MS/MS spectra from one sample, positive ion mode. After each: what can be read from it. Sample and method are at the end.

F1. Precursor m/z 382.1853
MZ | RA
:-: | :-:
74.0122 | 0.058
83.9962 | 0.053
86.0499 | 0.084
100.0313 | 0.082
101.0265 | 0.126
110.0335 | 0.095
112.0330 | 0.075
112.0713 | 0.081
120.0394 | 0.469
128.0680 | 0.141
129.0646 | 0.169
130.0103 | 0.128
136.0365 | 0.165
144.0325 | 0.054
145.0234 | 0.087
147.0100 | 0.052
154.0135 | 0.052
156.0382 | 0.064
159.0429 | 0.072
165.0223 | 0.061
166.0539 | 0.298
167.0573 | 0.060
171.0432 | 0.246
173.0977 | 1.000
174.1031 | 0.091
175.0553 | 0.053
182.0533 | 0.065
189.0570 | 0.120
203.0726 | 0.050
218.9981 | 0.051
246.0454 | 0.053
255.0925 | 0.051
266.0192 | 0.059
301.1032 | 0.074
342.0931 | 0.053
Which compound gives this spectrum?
Fragments with one fitting formula: 154.0135 C6H4NO4+, 110.0335 C4H4N3O+. Elutes at 86 s.

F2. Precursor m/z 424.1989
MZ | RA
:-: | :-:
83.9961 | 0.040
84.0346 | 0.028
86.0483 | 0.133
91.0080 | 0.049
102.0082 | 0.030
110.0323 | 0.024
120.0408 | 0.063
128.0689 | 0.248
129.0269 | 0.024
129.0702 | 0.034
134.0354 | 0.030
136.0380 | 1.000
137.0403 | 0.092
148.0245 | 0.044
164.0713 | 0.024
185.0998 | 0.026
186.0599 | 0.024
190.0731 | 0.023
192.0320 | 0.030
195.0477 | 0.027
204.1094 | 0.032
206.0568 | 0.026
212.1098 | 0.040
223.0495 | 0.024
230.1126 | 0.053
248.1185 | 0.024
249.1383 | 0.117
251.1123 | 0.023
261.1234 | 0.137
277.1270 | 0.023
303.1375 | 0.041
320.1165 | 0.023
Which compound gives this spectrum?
Ion C22H26N5O4+, likely [M+H]+ of C22H25N5O4; structure open. Elutes at 99 s.
Peak formulas, by exact mass: 230.1126 C9H16N3O4+ | 249.1383 C17H17N2+ | 261.1234 C14H17N2O3+

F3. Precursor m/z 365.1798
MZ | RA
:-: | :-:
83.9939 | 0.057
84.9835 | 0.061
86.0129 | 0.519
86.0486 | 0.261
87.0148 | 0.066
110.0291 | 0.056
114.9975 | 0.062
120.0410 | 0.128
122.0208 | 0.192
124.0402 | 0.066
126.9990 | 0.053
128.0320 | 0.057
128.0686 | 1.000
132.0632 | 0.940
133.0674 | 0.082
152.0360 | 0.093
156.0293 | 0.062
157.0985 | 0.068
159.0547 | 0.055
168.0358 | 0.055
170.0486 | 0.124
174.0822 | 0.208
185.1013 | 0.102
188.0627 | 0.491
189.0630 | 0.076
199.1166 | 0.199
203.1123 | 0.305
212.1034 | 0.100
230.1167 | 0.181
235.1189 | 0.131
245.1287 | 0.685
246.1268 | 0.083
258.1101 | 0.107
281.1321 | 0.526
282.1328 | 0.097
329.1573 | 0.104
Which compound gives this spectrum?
Precursor loses 2 H2O to 329.1573. Fragments with one fitting formula: 124.0402 C6H6NO2+. Elutes at 113 s.

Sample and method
MS platform: impact HD
Extract: water
Setting: growth temperature 30 C
Run type: medium control
Medium: DSMZ medium 830
Dataset: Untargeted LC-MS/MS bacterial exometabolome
